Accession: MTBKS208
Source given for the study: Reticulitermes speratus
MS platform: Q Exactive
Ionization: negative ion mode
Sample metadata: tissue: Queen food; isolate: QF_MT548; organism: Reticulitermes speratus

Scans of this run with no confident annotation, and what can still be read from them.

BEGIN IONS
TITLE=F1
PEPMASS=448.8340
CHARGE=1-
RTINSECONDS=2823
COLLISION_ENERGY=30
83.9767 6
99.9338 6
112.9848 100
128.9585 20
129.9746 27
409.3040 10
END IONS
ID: Reads as inorganic or metal-containing ion. (p = 0.80)

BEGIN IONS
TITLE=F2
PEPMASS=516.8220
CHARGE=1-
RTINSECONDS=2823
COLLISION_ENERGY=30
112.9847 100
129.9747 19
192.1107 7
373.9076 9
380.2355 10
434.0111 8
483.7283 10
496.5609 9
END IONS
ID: Reads as inorganic or metal-containing ion. (p = 0.65)

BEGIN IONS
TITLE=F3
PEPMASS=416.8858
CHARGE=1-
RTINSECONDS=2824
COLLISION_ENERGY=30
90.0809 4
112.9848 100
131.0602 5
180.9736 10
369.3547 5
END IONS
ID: Reads as inorganic or metal-containing ion. (p = 0.65)

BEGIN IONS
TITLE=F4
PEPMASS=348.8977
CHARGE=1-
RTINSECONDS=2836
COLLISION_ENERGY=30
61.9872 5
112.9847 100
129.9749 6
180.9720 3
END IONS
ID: Reads as inorganic or metal-containing ion. (p = 0.80)

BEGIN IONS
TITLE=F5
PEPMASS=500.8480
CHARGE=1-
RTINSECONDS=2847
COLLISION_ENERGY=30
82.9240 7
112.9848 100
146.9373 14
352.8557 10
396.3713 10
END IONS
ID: Reads as inorganic or metal-containing ion. (p = 0.65) The spectrum may be mixed.

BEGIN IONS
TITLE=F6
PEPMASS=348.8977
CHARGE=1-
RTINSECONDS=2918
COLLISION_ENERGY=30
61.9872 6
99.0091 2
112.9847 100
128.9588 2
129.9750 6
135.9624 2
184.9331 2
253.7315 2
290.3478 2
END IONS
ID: Reads as inorganic or metal-containing ion. (p = 0.80)

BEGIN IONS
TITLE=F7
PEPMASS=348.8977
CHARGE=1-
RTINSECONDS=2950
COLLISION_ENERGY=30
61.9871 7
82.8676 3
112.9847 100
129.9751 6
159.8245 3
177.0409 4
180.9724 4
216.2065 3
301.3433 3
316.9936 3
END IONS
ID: Reads as inorganic or metal-containing ion. (p = 0.80)

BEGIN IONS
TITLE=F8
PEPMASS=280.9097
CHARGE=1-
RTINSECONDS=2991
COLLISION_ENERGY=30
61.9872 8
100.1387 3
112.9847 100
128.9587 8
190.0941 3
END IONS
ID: Reads as inorganic or metal-containing ion. (p = 0.80)
